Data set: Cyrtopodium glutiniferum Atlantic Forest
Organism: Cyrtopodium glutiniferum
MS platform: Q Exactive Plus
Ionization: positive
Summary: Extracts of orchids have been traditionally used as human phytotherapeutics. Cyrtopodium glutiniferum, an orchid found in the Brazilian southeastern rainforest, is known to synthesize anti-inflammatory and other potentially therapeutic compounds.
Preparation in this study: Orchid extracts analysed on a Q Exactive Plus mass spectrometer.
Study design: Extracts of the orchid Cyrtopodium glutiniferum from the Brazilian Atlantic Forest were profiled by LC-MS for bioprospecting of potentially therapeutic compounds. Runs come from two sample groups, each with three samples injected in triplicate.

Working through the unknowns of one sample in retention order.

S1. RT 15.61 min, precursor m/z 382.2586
60.0453 | 36 C2H6NO+
67.0551 | 15 C5H7+
69.0705 | 12 C5H9+
79.0546 | 8 C6H7+
81.0707 | 14 C6H9+
85.0652 | 8 C5H9O+
88.0397 | 11 C3H6NO2+
90.0557 | 19 C3H8NO2+
93.0705 | 17 C7H9+
95.0861 | 15 C7H11+
106.0505 | 48 C3H8NO3+
107.0863 | 12 C8H11+
182.0500 | 87
183.0518 | 10
186.0649 | 7
194.0504 | 20
250.1129 | 52
251.1159 | 19
276.2321 | 15
277.2178 | 13 C18H29O2+
364.2489 | 31
382.2587 | 100 C21H36NO5+ precursor
What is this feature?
Tentative composition C21H36NO5+. This scan alone may not settle the call. Confidence 0.85.

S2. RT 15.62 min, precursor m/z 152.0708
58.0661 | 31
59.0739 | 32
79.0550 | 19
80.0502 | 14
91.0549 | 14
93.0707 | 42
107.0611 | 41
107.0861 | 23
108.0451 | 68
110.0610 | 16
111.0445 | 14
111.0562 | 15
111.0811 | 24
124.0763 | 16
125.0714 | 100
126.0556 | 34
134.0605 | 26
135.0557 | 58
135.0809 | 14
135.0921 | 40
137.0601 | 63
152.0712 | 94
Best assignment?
Composition C8H10NO2+; not identified further. Possibly formed in the source.

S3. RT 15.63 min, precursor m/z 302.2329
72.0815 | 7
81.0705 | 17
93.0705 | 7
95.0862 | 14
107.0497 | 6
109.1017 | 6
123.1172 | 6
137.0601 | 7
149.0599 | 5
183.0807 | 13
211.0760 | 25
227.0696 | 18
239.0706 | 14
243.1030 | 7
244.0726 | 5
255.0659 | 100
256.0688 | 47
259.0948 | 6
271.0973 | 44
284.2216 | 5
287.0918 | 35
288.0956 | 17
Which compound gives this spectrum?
Small ions: 123.1172 C9H15+, 109.1017 C8H13+, 95.0862 C7H11+, 93.0705 C7H9+, 81.0705 C6H9+, 72.0815 C4H10N+.

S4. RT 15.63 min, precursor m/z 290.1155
67.0549 | 4 C5H7+
79.0552 | 4 C6H7+
81.0707 | 6 C6H9+
91.0548 | 4 C7H7+
93.0707 | 6 C7H9+
95.0498 | 3 C6H7O+
95.0861 | 5 C7H11+
105.0707 | 4 C8H9+
107.0498 | 3 C7H7O+
107.0861 | 5 C8H11+
109.0653 | 5 C7H9O+
119.0859 | 3 C9H11+
121.1017 | 3 C9H13+
123.0810 | 2 C8H11O+
131.0863 | 4 C10H11+
133.1015 | 4 C10H13+
135.0807 | 4 C9H11O+
145.1015 | 3 C11H13+
165.0913 | 3 C10H13O2+
272.1288 | 3
273.1857 | 11
290.1159 | 100 C17H17NNaO2+ precursor
What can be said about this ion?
Composition C17H17NNaO2+; not identified further. Likely class: Cinnamic acids and derivatives. Another ion of the same compound would help confirm this. Confidence 0.92.

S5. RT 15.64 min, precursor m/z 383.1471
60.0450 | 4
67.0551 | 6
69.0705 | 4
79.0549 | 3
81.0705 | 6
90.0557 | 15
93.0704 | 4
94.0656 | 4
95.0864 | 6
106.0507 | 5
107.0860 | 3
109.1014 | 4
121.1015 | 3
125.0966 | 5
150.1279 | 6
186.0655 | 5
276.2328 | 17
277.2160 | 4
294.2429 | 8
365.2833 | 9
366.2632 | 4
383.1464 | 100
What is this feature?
Likely formula C20H24O6 ([M+Na]+, ion C20H24NaO6+).

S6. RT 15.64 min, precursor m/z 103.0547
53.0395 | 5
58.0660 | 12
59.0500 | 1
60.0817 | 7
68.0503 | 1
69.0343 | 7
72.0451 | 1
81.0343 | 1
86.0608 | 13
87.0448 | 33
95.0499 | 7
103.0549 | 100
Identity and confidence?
Composition C8H7+; not identified further. Possibly formed in the source.

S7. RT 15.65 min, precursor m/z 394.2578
57.0707 | 6 C4H9+
60.0452 | 9 C2H6NO+
72.0815 | 8 C4H10N+
74.0607 | 29 C3H8NO+
81.0705 | 12 C6H9+
85.0653 | 7 C5H9O+
95.0861 | 8 C7H11+
102.0555 | 30 C4H8NO2+
106.0504 | 6 C3H8NO3+
107.0494 | 10 C7H7O+
107.0856 | 7 C8H11+
120.0660 | 47 C4H10NO3+
121.1018 | 6 C9H13+
135.1171 | 7 C10H15+
205.1227 | 56 C13H17O2+
292.1550 | 8 C16H22NO4+
293.2095 | 8
311.2192 | 7
376.2094 | 12
376.2496 | 21 C22H34NO4+
377.2509 | 6
394.2614 | 100 C22H36NO5+ precursor
What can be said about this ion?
Tentative composition C22H36NO5+. Confidence 0.77.

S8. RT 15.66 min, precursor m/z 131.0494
53.0395 | 1
60.0453 | 1
60.0817 | 1
68.0502 | 1
72.0452 | 2
73.0293 | 3
73.0658 | 1
84.0815 | 1
85.0849 | 3
86.0244 | 1
86.0610 | 2
86.0972 | 6
87.0448 | 1
91.0549 | 2
95.0499 | 2
103.0549 | 100 C8H7+
104.0582 | 15
114.0555 | 2
114.0920 | 2
131.0496 | 44 C9H7O+ precursor
Best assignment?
Composition C9H7O+; not identified further. This scan alone may not settle the call. Confidence 0.94.

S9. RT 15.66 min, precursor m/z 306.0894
67.0550 | 27 C5H7+
69.0706 | 17 C5H9+
71.0862 | 20 C5H11+
79.0549 | 17 C6H7+
81.0707 | 61 C6H9+
91.0548 | 16 C7H7+
93.0705 | 23 C7H9+
95.0862 | 40 C7H11+
107.0860 | 16 C8H11+
109.0654 | 17 C7H9O+
109.1016 | 22 C8H13+
121.0652 | 21 C8H9O+
121.1017 | 17 C9H13+
133.1015 | 9 C10H13+
149.0237 | 16
151.0757 | 24 C9H11O2+
163.0758 | 39 C10H11O2+
219.1749 | 100
261.1845 | 17
271.1696 | 23
289.1805 | 88
306.0898 | 14 C17H17KNO2+ precursor
Identity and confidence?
Tentative composition C17H17KNO2+. Another ion of the same compound would help confirm this. Confidence 0.84.

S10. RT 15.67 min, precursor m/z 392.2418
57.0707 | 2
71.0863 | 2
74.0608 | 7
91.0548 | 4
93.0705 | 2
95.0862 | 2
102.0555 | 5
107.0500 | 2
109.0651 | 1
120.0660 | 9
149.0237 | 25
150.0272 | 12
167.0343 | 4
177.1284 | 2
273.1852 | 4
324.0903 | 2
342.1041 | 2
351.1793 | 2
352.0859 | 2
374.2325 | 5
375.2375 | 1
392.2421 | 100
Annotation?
Losses from the precursor: H2O to 374.2325. Small ions: 149.0237 C8H5O3+, 120.0660 C4H10NO3+, 109.0651 C7H9O+, 107.0500 C7H7O+, 102.0555 C4H8NO2+, 95.0862 C7H11+, 93.0705 C7H9+, 91.0548 C7H7+, 74.0608 C3H8NO+, 71.0863 C5H11+. Often a marker: 149.0237 (phthalate), 91.0548 (benzyl or tropylium); isomers are possible.

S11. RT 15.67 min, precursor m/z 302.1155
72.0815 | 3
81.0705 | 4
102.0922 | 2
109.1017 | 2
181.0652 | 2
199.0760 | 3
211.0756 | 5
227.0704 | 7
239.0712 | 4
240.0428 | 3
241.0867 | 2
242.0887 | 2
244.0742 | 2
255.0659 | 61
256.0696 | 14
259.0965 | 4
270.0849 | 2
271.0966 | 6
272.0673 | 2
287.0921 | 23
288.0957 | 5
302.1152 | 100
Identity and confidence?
Reads as metal adduct ion. Confidence 0.55.

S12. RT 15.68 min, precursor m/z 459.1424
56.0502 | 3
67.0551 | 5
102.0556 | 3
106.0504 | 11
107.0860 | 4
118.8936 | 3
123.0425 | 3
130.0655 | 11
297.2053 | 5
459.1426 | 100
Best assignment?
Composition C22H28KO8+; not identified further. Another ion of the same compound would help confirm this.

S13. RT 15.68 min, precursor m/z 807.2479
66.9269 | 2
81.0340 | 4 C5H5O+
103.0547 | 5 C8H7+
107.0498 | 28 C7H7O+
131.0496 | 73 C9H7O+
132.0536 | 4
137.0600 | 3 C8H9O2+
153.0556 | 3 C8H9O3+
203.0525 | 6
247.0585 | 73 C11H12NaO5+
248.0617 | 5
298.2543 | 3
315.0847 | 11 C15H16NaO6+
323.0935 | 4 C19H15O5+
355.1194 | 3
409.1119 | 20 C17H22NaO10+
475.8170 | 3
500.3864 | 3
568.4903 | 3
645.1989 | 20
646.1988 | 4
807.2499 | 100 C39H44NaO17+ precursor
What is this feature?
Tentative composition C39H44NaO17+. Confidence 0.51.

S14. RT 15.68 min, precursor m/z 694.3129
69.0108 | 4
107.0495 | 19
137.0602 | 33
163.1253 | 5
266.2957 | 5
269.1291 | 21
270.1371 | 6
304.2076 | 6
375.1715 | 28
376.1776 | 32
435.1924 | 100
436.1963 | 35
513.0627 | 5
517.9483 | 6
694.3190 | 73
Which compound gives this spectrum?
Candidate ion formulas, none certain: C36H50NNaO9P+ (score 0.14, explains 84%). Small ions: 107.0495 C7H7O+.

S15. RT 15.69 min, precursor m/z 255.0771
67.0549 | 7
79.0550 | 6 C6H7+
81.0707 | 10
93.0704 | 5
95.0862 | 11
105.0705 | 4
107.0498 | 6 C7H7O+
107.0860 | 5
109.1017 | 5
133.1014 | 6
173.1328 | 4
179.0857 | 8
181.0762 | 22 C12H9N2+
197.0965 | 13
207.0805 | 12
209.0721 | 8 C13H9N2O+
219.1391 | 5
227.0822 | 100 C13H11N2O2+
228.0855 | 23
237.1492 | 6
237.1858 | 5
255.0764 | 73 C14H11N2O3+ precursor
What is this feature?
Likely formula C14H10N2O3 ([M+H]+, ion C14H11N2O3+). Confidence 0.88.
